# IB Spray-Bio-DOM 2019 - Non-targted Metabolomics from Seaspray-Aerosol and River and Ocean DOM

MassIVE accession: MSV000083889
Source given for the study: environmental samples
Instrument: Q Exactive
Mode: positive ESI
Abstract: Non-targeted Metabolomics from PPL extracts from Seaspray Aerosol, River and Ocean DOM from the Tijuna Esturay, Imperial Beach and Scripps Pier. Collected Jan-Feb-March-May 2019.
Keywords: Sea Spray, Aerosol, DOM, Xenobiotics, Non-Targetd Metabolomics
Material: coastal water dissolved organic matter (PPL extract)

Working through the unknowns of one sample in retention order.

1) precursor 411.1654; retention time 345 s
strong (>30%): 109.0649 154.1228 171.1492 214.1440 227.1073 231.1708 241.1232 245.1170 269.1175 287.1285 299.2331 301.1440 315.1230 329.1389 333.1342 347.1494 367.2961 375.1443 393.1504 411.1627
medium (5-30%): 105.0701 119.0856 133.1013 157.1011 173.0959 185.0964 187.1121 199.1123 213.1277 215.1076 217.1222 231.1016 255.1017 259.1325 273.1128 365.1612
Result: C20H27O9+; most likely C20H26O9 as [M+H]+. No structure assigned. Estimated probability 0.85.
Peaks:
- 105.0701 C8H9+
- 109.0649 C7H9O+
- 119.0856 C9H11+
- 133.1013 C10H13+
- 157.1011 C12H13+
- 173.0959 C12H13O+
- 185.0964 C13H13O+
- 187.1121 C13H15O+
- 199.1123 C14H15O+
- 213.1277 C15H17O+
- 215.1076 C14H15O2+
- 217.1222 C14H17O2+
- 227.1073 C15H15O2+
- 231.1016 C14H15O3+
- 241.1232 C16H17O2+
- 245.1170 C15H17O3+
- 259.1325 C16H19O3+
- 269.1175 C17H17O3+
- 273.1128 C16H17O4+
- 287.1285 C17H19O4+
- 301.1440 C18H21O4+
- 315.1230 C18H19O5+
- 329.1389 C19H21O5+
- 333.1342 C18H21O6+
- 347.1494 C19H23O6+
- 375.1443 C20H23O7+
- 411.1627 C20H27O9+ (precursor)

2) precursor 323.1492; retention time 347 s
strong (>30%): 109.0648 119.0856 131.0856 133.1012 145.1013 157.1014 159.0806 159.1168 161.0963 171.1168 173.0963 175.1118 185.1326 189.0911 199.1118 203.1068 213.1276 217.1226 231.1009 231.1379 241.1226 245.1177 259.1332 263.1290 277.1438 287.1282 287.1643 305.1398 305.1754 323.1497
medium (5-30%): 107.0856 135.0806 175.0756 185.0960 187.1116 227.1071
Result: C17H23O6+; most likely C17H22O6 as [M+H]+. No structure assigned. Estimated probability 0.91.
Peaks:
- 107.0856 C8H11+
- 109.0648 C7H9O+
- 119.0856 C9H11+
- 131.0856 C10H11+
- 133.1012 C10H13+
- 135.0806 C9H11O+
- 145.1013 C11H13+
- 157.1014 C12H13+
- 159.0806 C11H11O+
- 159.1168 C12H15+
- 161.0963 C11H13O+
- 171.1168 C13H15+
- 173.0963 C12H13O+
- 175.0756 C11H11O2+
- 175.1118 C12H15O+
- 185.0960 C13H13O+
- 185.1326 C14H17+
- 187.1116 C13H15O+
- 189.0911 C12H13O2+
- 199.1118 C14H15O+
- 203.1068 C13H15O2+
- 213.1276 C15H17O+
- 217.1226 C14H17O2+
- 227.1071 C15H15O2+
- 231.1009 C14H15O3+
- 231.1379 C15H19O2+
- 241.1226 C16H17O2+
- 245.1177 C15H17O3+
- 259.1332 C16H19O3+
- 263.1290 C15H19O4+
- 277.1438 C16H21O4+
- 287.1282 C17H19O4+
- 323.1497 C17H23O6+ (precursor)

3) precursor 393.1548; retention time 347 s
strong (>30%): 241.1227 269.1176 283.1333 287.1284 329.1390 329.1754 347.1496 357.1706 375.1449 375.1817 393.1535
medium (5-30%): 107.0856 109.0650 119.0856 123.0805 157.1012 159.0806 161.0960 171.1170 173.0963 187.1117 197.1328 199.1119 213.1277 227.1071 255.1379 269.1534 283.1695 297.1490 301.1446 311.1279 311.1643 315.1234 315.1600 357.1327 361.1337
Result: C20H25O8+; most likely C20H24O8 as [M+H]+. No structure assigned. Estimated probability 0.89.
Peaks:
- 107.0856 C8H11+
- 109.0650 C7H9O+
- 119.0856 C9H11+
- 123.0805 C8H11O+
- 157.1012 C12H13+
- 159.0806 C11H11O+
- 161.0960 C11H13O+
- 171.1170 C13H15+
- 173.0963 C12H13O+
- 187.1117 C13H15O+
- 197.1328 C15H17+
- 199.1119 C14H15O+
- 213.1277 C15H17O+
- 227.1071 C15H15O2+
- 241.1227 C16H17O2+
- 255.1379 C17H19O2+
- 269.1176 C17H17O3+
- 269.1534 C18H21O2+
- 283.1333 C18H19O3+
- 287.1284 C17H19O4+
- 297.1490 C19H21O3+
- 301.1446 C18H21O4+
- 311.1279 C19H19O4+
- 315.1234 C18H19O5+
- 315.1600 C19H23O4+
- 329.1390 C19H21O5+
- 347.1496 C19H23O6+
- 357.1327 C20H21O6+
- 375.1449 C20H23O7+
- 393.1535 C20H25O8+ (precursor)

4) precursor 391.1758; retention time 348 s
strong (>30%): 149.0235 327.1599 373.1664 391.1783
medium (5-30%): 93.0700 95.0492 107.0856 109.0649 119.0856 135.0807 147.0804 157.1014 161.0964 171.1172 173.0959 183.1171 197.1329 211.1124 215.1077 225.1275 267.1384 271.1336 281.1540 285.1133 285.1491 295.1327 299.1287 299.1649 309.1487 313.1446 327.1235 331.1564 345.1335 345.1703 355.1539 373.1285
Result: Neutral losses: H2O to 373.1664, 2 H2O to 355.1539, CH2O2 to 345.1703, CH2O2 + H2O to 327.1599. Small ions: 171.1172 C13H15+, 157.1014 C12H13+, 135.0807 C9H11O+, 119.0856 C9H11+, 109.0649 C7H9O+, 107.0856 C8H11+, 95.0492 C6H7O+, 93.0700 C7H9+.

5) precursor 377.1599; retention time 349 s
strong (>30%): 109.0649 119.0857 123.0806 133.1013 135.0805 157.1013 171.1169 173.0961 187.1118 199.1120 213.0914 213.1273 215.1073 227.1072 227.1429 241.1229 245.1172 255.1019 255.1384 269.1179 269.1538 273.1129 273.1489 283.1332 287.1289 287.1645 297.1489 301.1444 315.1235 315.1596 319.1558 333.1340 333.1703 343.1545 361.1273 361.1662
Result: Composition C20H25O7+; not identified further. Estimated probability 0.96.
Peaks:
- 109.0649 C7H9O+
- 119.0857 C9H11+
- 123.0806 C8H11O+
- 133.1013 C10H13+
- 135.0805 C9H11O+
- 157.1013 C12H13+
- 171.1169 C13H15+
- 173.0961 C12H13O+
- 187.1118 C13H15O+
- 199.1120 C14H15O+
- 213.0914 C14H13O2+
- 213.1273 C15H17O+
- 215.1073 C14H15O2+
- 227.1072 C15H15O2+
- 227.1429 C16H19O+
- 241.1229 C16H17O2+
- 245.1172 C15H17O3+
- 255.1019 C16H15O3+
- 255.1384 C17H19O2+
- 269.1179 C17H17O3+
- 269.1538 C18H21O2+
- 273.1129 C16H17O4+
- 273.1489 C17H21O3+
- 283.1332 C18H19O3+
- 287.1289 C17H19O4+
- 287.1645 C18H23O3+
- 297.1489 C19H21O3+
- 301.1444 C18H21O4+
- 315.1235 C18H19O5+
- 315.1596 C19H23O4+
- 333.1340 C18H21O6+
- 333.1703 C19H25O5+
- 361.1273 C19H21O7+

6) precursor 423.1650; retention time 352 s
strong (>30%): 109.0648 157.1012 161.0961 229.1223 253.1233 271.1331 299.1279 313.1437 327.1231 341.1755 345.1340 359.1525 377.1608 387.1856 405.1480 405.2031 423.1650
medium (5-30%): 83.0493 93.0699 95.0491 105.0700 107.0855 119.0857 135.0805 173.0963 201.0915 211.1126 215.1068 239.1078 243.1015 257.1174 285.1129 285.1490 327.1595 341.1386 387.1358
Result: Composition C21H27O9+; not identified further. Estimated probability 0.97.
Peaks:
- 83.0493 C5H7O+
- 93.0699 C7H9+
- 95.0491 C6H7O+
- 105.0700 C8H9+
- 107.0855 C8H11+
- 109.0648 C7H9O+
- 119.0857 C9H11+
- 135.0805 C9H11O+
- 157.1012 C12H13+
- 161.0961 C11H13O+
- 173.0963 C12H13O+
- 201.0915 C13H13O2+
- 211.1126 C15H15O+
- 215.1068 C14H15O2+
- 229.1223 C15H17O2+
- 239.1078 C16H15O2+
- 243.1015 C15H15O3+
- 253.1233 C17H17O2+
- 257.1174 C16H17O3+
- 271.1331 C17H19O3+
- 285.1129 C17H17O4+
- 285.1490 C18H21O3+
- 299.1279 C18H19O4+
- 313.1437 C19H21O4+
- 327.1231 C19H19O5+
- 327.1595 C20H23O4+
- 341.1386 C20H21O5+
- 345.1340 C19H21O6+
- 377.1608 C20H25O7+
- 423.1650 C21H27O9+ (precursor)

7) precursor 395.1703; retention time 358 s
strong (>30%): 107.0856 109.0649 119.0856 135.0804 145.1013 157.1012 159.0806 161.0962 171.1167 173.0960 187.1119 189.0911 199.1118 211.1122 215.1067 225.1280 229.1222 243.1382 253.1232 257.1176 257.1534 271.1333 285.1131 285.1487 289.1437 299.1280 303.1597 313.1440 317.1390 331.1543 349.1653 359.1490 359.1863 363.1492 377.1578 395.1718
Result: C20H27O8+; most likely C20H26O8 as [M+H]+. No structure assigned. Estimated probability 0.98.
Peaks:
- 107.0856 C8H11+
- 109.0649 C7H9O+
- 119.0856 C9H11+
- 135.0804 C9H11O+
- 145.1013 C11H13+
- 157.1012 C12H13+
- 159.0806 C11H11O+
- 161.0962 C11H13O+
- 171.1167 C13H15+
- 173.0960 C12H13O+
- 187.1119 C13H15O+
- 189.0911 C12H13O2+
- 199.1118 C14H15O+
- 211.1122 C15H15O+
- 215.1067 C14H15O2+
- 225.1280 C16H17O+
- 229.1222 C15H17O2+
- 243.1382 C16H19O2+
- 253.1232 C17H17O2+
- 257.1176 C16H17O3+
- 257.1534 C17H21O2+
- 271.1333 C17H19O3+
- 285.1131 C17H17O4+
- 285.1487 C18H21O3+
- 289.1437 C17H21O4+
- 299.1280 C18H19O4+
- 303.1597 C18H23O4+
- 313.1440 C19H21O4+
- 317.1390 C18H21O5+
- 331.1543 C19H23O5+
- 349.1653 C19H25O6+
- 359.1490 C20H23O6+
- 395.1718 C20H27O8+ (precursor)

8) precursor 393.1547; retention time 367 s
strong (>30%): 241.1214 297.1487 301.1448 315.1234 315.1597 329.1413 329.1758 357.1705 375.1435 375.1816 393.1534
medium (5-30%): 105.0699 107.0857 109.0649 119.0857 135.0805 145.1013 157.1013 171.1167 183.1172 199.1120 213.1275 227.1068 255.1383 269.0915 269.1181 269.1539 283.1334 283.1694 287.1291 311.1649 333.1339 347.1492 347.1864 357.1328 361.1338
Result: C20H25O8+; most likely C20H24O8 as [M+H]+. No structure assigned. Estimated probability 0.89.
Peaks:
- 105.0699 C8H9+
- 107.0857 C8H11+
- 109.0649 C7H9O+
- 119.0857 C9H11+
- 135.0805 C9H11O+
- 145.1013 C11H13+
- 157.1013 C12H13+
- 171.1167 C13H15+
- 183.1172 C14H15+
- 199.1120 C14H15O+
- 213.1275 C15H17O+
- 227.1068 C15H15O2+
- 255.1383 C17H19O2+
- 269.1181 C17H17O3+
- 269.1539 C18H21O2+
- 283.1334 C18H19O3+
- 287.1291 C17H19O4+
- 297.1487 C19H21O3+
- 301.1448 C18H21O4+
- 315.1234 C18H19O5+
- 315.1597 C19H23O4+
- 333.1339 C18H21O6+
- 347.1492 C19H23O6+
- 357.1328 C20H21O6+
- 375.1435 C20H23O7+
- 393.1534 C20H25O8+ (precursor)

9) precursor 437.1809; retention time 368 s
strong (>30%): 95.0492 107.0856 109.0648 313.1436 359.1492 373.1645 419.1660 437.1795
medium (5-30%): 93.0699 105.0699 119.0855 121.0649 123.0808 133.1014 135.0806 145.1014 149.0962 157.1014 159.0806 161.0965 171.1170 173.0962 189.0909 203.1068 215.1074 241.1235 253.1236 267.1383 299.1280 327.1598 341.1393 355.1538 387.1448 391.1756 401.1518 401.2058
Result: C22H29O9+; most likely C22H28O9 as [M+H]+. No structure assigned. Estimated probability 0.83.
Peaks:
- 93.0699 C7H9+
- 95.0492 C6H7O+
- 105.0699 C8H9+
- 107.0856 C8H11+
- 109.0648 C7H9O+
- 119.0855 C9H11+
- 121.0649 C8H9O+
- 123.0808 C8H11O+
- 133.1014 C10H13+
- 135.0806 C9H11O+
- 145.1014 C11H13+
- 149.0962 C10H13O+
- 157.1014 C12H13+
- 159.0806 C11H11O+
- 161.0965 C11H13O+
- 171.1170 C13H15+
- 173.0962 C12H13O+
- 189.0909 C12H13O2+
- 203.1068 C13H15O2+
- 215.1074 C14H15O2+
- 241.1235 C16H17O2+
- 267.1383 C18H19O2+
- 299.1280 C18H19O4+
- 313.1436 C19H21O4+
- 327.1598 C20H23O4+
- 341.1393 C20H21O5+
- 355.1538 C21H23O5+
- 359.1492 C20H23O6+
- 373.1645 C21H25O6+
- 387.1448 C21H23O7+
- 391.1756 C21H27O7+
- 437.1795 C22H29O9+ (precursor)

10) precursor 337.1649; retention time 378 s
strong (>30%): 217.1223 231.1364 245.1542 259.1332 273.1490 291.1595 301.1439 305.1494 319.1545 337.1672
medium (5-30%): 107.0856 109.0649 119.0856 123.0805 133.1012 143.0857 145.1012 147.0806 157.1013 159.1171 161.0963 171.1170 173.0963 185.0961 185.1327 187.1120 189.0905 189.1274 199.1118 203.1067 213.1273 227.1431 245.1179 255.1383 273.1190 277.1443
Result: Neutral losses: H2O to 319.1545, 2 H2O to 301.1439, CH2O2 to 291.1595, CH2O2 + H2O to 273.1490. Small ions: 171.1170 C13H15+, 159.1171 C12H15+, 157.1013 C12H13+, 145.1012 C11H13+, 143.0857 C11H11+, 133.1012 C10H13+, 123.0805 C8H11O+, 119.0856 C9H11+, 109.0649 C7H9O+, 107.0856 C8H11+.

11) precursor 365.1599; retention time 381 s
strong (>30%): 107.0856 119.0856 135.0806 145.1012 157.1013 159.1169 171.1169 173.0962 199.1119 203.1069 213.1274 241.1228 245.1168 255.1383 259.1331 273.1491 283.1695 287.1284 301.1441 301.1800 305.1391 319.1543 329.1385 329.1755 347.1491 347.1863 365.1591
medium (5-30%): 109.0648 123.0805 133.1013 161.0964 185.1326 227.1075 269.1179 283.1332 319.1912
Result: C19H25O7+; most likely C19H24O7 as [M+H]+. No structure assigned. Estimated probability 0.88.
Peaks:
- 107.0856 C8H11+
- 109.0648 C7H9O+
- 119.0856 C9H11+
- 123.0805 C8H11O+
- 133.1013 C10H13+
- 135.0806 C9H11O+
- 145.1012 C11H13+
- 157.1013 C12H13+
- 159.1169 C12H15+
- 161.0964 C11H13O+
- 171.1169 C13H15+
- 173.0962 C12H13O+
- 185.1326 C14H17+
- 199.1119 C14H15O+
- 203.1069 C13H15O2+
- 213.1274 C15H17O+
- 227.1075 C15H15O2+
- 241.1228 C16H17O2+
- 245.1168 C15H17O3+
- 255.1383 C17H19O2+
- 259.1331 C16H19O3+
- 269.1179 C17H17O3+
- 273.1491 C17H21O3+
- 283.1332 C18H19O3+
- 287.1284 C17H19O4+
- 301.1441 C18H21O4+
- 305.1391 C17H21O5+
- 319.1543 C18H23O5+
- 329.1385 C19H21O5+
- 347.1491 C19H23O6+
- 365.1591 C19H25O7+ (precursor)

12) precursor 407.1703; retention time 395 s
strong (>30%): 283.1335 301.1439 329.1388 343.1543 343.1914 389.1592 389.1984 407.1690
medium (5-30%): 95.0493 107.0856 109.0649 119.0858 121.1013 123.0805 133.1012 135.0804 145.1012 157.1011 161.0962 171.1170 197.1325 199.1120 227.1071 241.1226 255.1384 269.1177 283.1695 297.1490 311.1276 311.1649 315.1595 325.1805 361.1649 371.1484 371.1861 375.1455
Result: C21H27O8+; most likely C21H26O8 as [M+H]+. No structure assigned. Estimated probability 0.83.
Peaks:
- 95.0493 C6H7O+
- 107.0856 C8H11+
- 109.0649 C7H9O+
- 119.0858 C9H11+
- 121.1013 C9H13+
- 123.0805 C8H11O+
- 133.1012 C10H13+
- 135.0804 C9H11O+
- 145.1012 C11H13+
- 157.1011 C12H13+
- 161.0962 C11H13O+
- 171.1170 C13H15+
- 197.1325 C15H17+
- 199.1120 C14H15O+
- 227.1071 C15H15O2+
- 241.1226 C16H17O2+
- 255.1384 C17H19O2+
- 269.1177 C17H17O3+
- 283.1335 C18H19O3+
- 283.1695 C19H23O2+
- 297.1490 C19H21O3+
- 301.1439 C18H21O4+
- 311.1276 C19H19O4+
- 311.1649 C20H23O3+
- 315.1595 C19H23O4+
- 329.1388 C19H21O5+
- 343.1543 C20H23O5+
- 361.1649 C20H25O6+
- 371.1484 C21H23O6+
- 389.1592 C21H25O7+
- 407.1690 C21H27O8+ (precursor)

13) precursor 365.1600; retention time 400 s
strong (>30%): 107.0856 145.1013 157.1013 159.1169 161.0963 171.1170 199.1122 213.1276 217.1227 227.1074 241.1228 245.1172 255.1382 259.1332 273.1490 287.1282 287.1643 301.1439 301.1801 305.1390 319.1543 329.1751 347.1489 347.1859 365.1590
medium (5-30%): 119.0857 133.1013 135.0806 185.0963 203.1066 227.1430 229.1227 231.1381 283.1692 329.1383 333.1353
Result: C19H25O7+; most likely C19H24O7 as [M+H]+. No structure assigned. Estimated probability 0.86.
Peaks:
- 107.0856 C8H11+
- 119.0857 C9H11+
- 133.1013 C10H13+
- 135.0806 C9H11O+
- 145.1013 C11H13+
- 157.1013 C12H13+
- 159.1169 C12H15+
- 161.0963 C11H13O+
- 171.1170 C13H15+
- 185.0963 C13H13O+
- 199.1122 C14H15O+
- 203.1066 C13H15O2+
- 213.1276 C15H17O+
- 217.1227 C14H17O2+
- 227.1074 C15H15O2+
- 227.1430 C16H19O+
- 229.1227 C15H17O2+
- 231.1381 C15H19O2+
- 241.1228 C16H17O2+
- 245.1172 C15H17O3+
- 255.1382 C17H19O2+
- 259.1332 C16H19O3+
- 273.1490 C17H21O3+
- 287.1282 C17H19O4+
- 287.1643 C18H23O3+
- 301.1439 C18H21O4+
- 305.1390 C17H21O5+
- 319.1543 C18H23O5+
- 329.1383 C19H21O5+
- 347.1489 C19H23O6+
- 365.1590 C19H25O7+ (precursor)

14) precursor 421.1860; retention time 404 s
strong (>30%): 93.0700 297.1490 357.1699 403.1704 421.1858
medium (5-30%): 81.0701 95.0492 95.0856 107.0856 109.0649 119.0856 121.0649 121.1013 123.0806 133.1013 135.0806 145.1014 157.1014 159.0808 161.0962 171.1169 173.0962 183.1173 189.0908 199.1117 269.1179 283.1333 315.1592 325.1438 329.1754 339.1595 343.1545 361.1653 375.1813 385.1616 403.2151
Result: C22H29O8+; most likely C22H28O8 as [M+H]+. No structure assigned. Estimated probability 0.90.
Peaks:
- 81.0701 C6H9+
- 93.0700 C7H9+
- 95.0492 C6H7O+
- 95.0856 C7H11+
- 107.0856 C8H11+
- 109.0649 C7H9O+
- 119.0856 C9H11+
- 121.0649 C8H9O+
- 121.1013 C9H13+
- 123.0806 C8H11O+
- 133.1013 C10H13+
- 135.0806 C9H11O+
- 145.1014 C11H13+
- 157.1014 C12H13+
- 159.0808 C11H11O+
- 161.0962 C11H13O+
- 171.1169 C13H15+
- 173.0962 C12H13O+
- 183.1173 C14H15+
- 189.0908 C12H13O2+
- 199.1117 C14H15O+
- 269.1179 C17H17O3+
- 283.1333 C18H19O3+
- 297.1490 C19H21O3+
- 315.1592 C19H23O4+
- 325.1438 C20H21O4+
- 329.1754 C20H25O4+
- 339.1595 C21H23O4+
- 343.1545 C20H23O5+
- 357.1699 C21H25O5+
- 361.1653 C20H25O6+
- 375.1813 C21H27O6+
- 421.1858 C22H29O8+ (precursor)

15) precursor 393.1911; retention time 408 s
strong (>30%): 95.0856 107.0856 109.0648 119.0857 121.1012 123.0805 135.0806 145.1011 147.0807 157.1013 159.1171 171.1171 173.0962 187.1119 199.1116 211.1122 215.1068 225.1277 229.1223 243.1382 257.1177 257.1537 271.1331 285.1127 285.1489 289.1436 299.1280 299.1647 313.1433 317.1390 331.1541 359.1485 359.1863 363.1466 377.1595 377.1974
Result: C21H29O7+; most likely C21H28O7 as [M+H]+. No structure assigned. A better scan would help confirm this. Estimated probability 0.85.
Peaks:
- 95.0856 C7H11+
- 107.0856 C8H11+
- 109.0648 C7H9O+
- 119.0857 C9H11+
- 121.1012 C9H13+
- 123.0805 C8H11O+
- 135.0806 C9H11O+
- 145.1011 C11H13+
- 147.0807 C10H11O+
- 157.1013 C12H13+
- 159.1171 C12H15+
- 171.1171 C13H15+
- 173.0962 C12H13O+
- 187.1119 C13H15O+
- 199.1116 C14H15O+
- 211.1122 C15H15O+
- 215.1068 C14H15O2+
- 225.1277 C16H17O+
- 229.1223 C15H17O2+
- 243.1382 C16H19O2+
- 257.1177 C16H17O3+
- 257.1537 C17H21O2+
- 271.1331 C17H19O3+
- 285.1489 C18H21O3+
- 289.1436 C17H21O4+
- 299.1280 C18H19O4+
- 299.1647 C19H23O3+
- 313.1433 C19H21O4+
- 317.1390 C18H21O5+
- 331.1541 C19H23O5+
- 359.1485 C20H23O6+
- 377.1595 C20H25O7+

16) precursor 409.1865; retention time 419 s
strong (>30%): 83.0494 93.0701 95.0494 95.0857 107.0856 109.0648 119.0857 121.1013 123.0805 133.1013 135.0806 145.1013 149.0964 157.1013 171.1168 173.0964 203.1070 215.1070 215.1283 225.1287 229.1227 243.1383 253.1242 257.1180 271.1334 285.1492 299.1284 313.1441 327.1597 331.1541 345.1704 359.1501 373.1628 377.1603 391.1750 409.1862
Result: C21H29O8+; most likely C21H28O8 as [M+H]+. No structure assigned. Estimated probability 0.90.
Peaks:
- 83.0494 C5H7O+
- 93.0701 C7H9+
- 95.0494 C6H7O+
- 95.0857 C7H11+
- 107.0856 C8H11+
- 109.0648 C7H9O+
- 119.0857 C9H11+
- 121.1013 C9H13+
- 123.0805 C8H11O+
- 133.1013 C10H13+
- 135.0806 C9H11O+
- 145.1013 C11H13+
- 149.0964 C10H13O+
- 157.1013 C12H13+
- 171.1168 C13H15+
- 173.0964 C12H13O+
- 203.1070 C13H15O2+
- 215.1070 C14H15O2+
- 215.1283 C11H19O4+
- 229.1227 C15H17O2+
- 243.1383 C16H19O2+
- 257.1180 C16H17O3+
- 271.1334 C17H19O3+
- 285.1492 C18H21O3+
- 299.1284 C18H19O4+
- 313.1441 C19H21O4+
- 327.1597 C20H23O4+
- 331.1541 C19H23O5+
- 345.1704 C20H25O5+
- 359.1501 C20H23O6+
- 377.1603 C20H25O7+
- 391.1750 C21H27O7+
- 409.1862 C21H29O8+ (precursor)
